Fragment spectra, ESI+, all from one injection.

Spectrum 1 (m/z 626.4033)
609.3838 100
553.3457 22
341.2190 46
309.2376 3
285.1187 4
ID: Ion formula C37H56NO7+; adduct and structure open. This scan alone may not settle the call. Eluted at 1315 s.

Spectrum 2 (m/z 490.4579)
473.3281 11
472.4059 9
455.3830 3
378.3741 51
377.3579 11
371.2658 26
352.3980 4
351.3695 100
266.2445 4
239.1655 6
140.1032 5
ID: Best ion formula, uncertain: C28H56N7+. This scan alone may not settle the call. Some main peaks are unassigned, so the spectrum may be mixed. Eluted at 1284 s.

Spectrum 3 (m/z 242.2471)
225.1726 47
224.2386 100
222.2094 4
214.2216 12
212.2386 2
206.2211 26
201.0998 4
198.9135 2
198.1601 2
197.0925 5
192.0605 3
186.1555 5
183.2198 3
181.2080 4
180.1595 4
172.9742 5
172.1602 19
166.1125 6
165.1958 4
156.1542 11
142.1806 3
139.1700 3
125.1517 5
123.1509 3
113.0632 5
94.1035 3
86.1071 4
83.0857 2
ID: Best ion formula, uncertain: C15H32NO+. Some main peaks are unassigned, so the spectrum may be mixed. Eluted at 1345 s.

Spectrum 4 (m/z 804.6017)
421.2249 2
285.1809 2
283.2634 5 C18H35O2+
202.1046 2
184.0725 6
177.1116 16 C8H17O4+
133.0854 100 C6H13O3+
131.0697 6 C6H11O3+
117.0907 18 C6H13O2+
111.1166 4 C8H15+
97.1009 7 C7H13+
ID: Tentatively CCCCCCCCCCCCCCOCCOCCOCCOCCOCCOCCOCCOCCOCCOCCOCCOCCOCCO or a related isomer (C40H82O14, [M+NH4]+). Likely class: Organooxygen compounds. Estimated probability 0.52. Eluted at 1279 s.
Candidates for C40H82O14 [M+NH4]+, with the chance of each: CCCCCCCCCCCCCCOCCOCCOCCOCCOCCOCCOCCOCCOCCOCCOCCOCCOCCO (0.32); something else (0.68)

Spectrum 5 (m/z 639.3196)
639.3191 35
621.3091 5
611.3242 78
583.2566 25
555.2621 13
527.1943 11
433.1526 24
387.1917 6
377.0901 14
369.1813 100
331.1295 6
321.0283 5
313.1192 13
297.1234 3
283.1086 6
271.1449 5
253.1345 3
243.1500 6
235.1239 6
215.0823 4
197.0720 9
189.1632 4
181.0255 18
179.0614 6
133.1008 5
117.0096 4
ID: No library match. Tentative formulas, best first: C33H53O8P2+ (score 0.39, explains 100%). Precursor loses CO to 611.3242, C4H8 to 583.2566. Fragments with one fitting formula: 133.1008 C10H13+. Eluted at 1354 s.

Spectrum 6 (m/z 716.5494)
283.2623 7 C18H35O2+
221.1376 3
184.0728 3
177.1115 27 C8H17O4+
175.0960 3
135.1010 2
133.0854 100 C6H13O3+
131.0698 5 C6H11O3+
125.1320 2
117.0907 12 C6H13O2+
111.1165 4
97.1009 5 C7H13+
ID: Tentatively CCCCCCCCCCCCCCOCCOCCOCCOCCOCCOCCOCCOCCOCCOCCOCCO or a related isomer (C36H74O12, [M+NH4]+). Likely class: Organooxygen compounds. Estimated probability 0.52. Eluted at 1306 s.
Candidates for C36H74O12 [M+NH4]+, with the chance of each: CCCCCCCCCCCCCCOCCOCCOCCOCCOCCOCCOCCOCCOCCOCCOCCO (0.45); something else (0.55)

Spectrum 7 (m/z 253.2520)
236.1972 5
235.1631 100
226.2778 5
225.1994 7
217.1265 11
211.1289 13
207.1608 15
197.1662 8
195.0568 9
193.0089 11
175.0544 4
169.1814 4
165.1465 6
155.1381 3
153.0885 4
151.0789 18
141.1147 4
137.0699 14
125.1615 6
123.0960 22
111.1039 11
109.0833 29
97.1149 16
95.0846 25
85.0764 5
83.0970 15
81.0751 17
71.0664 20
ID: Ion formula C17H33O+; adduct and structure open. This scan alone may not settle the call. Some main peaks are unassigned, so the spectrum may be mixed. Eluted at 1353 s.

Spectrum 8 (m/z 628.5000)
583.5151 16
460.4112 6
285.2775 2
221.1375 3
177.1116 26 C8H17O4+
133.0855 100 C6H13O3+
131.0698 3
125.1322 2
117.0907 10 C6H13O2+
111.1166 4 C8H15+
97.1010 6 C7H13+
ID: C32H70NO10+; most likely C32H66O10 as [M+NH4]+. No structure assigned. Likely class: Organooxygen compounds. Estimated probability 0.99. Eluted at 1342 s.
Candidates for C32H66O10 [M+NH4]+, with the chance of each: CCCCCCCCCCCCCCOCCOCCOCCOCCOCCOCCOCCOCCOCCO (0.30); something else (0.70)

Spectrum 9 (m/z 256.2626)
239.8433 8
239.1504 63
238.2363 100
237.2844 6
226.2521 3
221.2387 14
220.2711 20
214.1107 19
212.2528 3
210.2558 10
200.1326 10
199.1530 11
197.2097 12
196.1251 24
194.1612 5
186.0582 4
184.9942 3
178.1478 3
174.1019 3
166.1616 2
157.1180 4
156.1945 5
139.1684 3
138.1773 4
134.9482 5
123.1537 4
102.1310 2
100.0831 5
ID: Best ion formula, uncertain: C16H34NO+. Some main peaks are unassigned, so the spectrum may be mixed. Eluted at 1346 s.

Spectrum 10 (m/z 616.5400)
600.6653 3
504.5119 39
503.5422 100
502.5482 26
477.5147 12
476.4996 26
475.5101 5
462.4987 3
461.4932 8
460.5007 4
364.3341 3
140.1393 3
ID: Reads as inorganic or metal-containing ion. Estimated probability 0.80. Eluted at 1303 s.

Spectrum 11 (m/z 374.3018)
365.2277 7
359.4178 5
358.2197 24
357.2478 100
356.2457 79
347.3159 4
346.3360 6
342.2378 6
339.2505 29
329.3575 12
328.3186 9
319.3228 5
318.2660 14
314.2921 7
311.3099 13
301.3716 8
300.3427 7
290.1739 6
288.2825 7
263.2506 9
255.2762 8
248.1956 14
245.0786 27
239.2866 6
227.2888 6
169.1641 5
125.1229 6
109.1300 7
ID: Ion formula C22H41NNaO2+; adduct and structure open. Another ion of the same compound would help confirm this. Eluted at 1272 s.

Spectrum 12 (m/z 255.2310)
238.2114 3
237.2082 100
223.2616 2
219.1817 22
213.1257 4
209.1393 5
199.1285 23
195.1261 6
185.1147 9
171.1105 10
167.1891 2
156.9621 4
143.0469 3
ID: Best ion formula, uncertain: C16H31O2+. Some main peaks are unassigned, so the spectrum may be mixed. Eluted at 1276 s.

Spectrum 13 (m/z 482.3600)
482.3585 36 C24H53NO6P+ (precursor)
283.1743 3
184.0727 27 C5H15NO4P+
177.1115 4
133.0854 18
124.9994 5 C2H6O4P+
104.1067 100 C5H14NO+
103.0388 5 C4H7O3+
ID: A weak lead: LPC O-16:0, C24H52NO6P, [M+H]+. Estimated probability 0.66. Eluted at 1278 s.

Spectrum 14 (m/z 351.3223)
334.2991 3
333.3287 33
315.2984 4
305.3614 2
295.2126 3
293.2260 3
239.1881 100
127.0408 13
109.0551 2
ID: Best ion formula, uncertain: C19H39N6+. This scan alone may not settle the call. Some main peaks are unassigned, so the spectrum may be mixed. Eluted at 1336 s.

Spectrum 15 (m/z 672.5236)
489.3528 4
285.2777 3
283.2624 4
221.1374 3
197.2260 2
177.1115 28 C8H17O4+
175.0960 2
135.1010 2
133.0854 100 C6H13O3+
131.0699 4
117.0907 12 C6H13O2+
111.1165 4 C8H15+
97.1009 6 C7H13+
ID: Tentatively CCCCCCCCCCCCCCOCCOCCOCCOCCOCCOCCOCCOCCOCCOCCO or a related isomer (C34H70O11, [M+NH4]+). Likely class: Organooxygen compounds. Estimated probability 0.52. Eluted at 1322 s.
Candidates for C34H70O11 [M+NH4]+, with the chance of each: CCCCCCCCCCCCCCOCCOCCOCCOCCOCCOCCOCCOCCOCCOCCO (0.31); something else (0.69)

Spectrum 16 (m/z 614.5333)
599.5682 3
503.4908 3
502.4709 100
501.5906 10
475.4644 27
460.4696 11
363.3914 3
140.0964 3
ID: Reads as inorganic or metal-containing ion. This scan alone may not settle the call. Estimated probability 0.76. Eluted at 1283 s.

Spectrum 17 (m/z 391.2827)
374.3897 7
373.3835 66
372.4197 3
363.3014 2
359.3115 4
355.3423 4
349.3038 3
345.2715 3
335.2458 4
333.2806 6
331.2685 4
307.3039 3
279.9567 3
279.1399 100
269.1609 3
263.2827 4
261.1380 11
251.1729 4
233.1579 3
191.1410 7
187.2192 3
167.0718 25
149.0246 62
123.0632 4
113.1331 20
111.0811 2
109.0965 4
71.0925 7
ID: Best ion formula, uncertain: C24H39O4+. Some main peaks are unassigned, so the spectrum may be mixed. Eluted at 1281 s.

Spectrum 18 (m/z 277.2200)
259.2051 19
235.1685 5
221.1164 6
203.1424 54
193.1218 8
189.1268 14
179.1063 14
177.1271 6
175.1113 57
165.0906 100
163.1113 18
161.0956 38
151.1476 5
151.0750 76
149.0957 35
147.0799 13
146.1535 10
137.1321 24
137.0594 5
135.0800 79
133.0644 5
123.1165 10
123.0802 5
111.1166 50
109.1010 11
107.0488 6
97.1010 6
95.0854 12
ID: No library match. Formula: undetermined. Eluted at 1293 s.

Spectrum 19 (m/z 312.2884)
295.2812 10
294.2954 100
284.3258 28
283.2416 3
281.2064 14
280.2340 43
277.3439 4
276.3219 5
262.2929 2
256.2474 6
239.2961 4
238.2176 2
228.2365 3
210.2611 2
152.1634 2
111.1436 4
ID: Best ion formula, uncertain: C19H38NO2+. Some main peaks are unassigned, so the spectrum may be mixed. Eluted at 1291 s.

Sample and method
Organism or sample type: Homo sapiens
Acquired on: LTQ Orbitrap Velos
Preparation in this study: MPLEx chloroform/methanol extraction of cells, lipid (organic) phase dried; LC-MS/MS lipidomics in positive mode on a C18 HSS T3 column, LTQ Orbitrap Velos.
Time: 0 h
Material: primary lung fibroblasts
Treatment: mock infection (control)
Method: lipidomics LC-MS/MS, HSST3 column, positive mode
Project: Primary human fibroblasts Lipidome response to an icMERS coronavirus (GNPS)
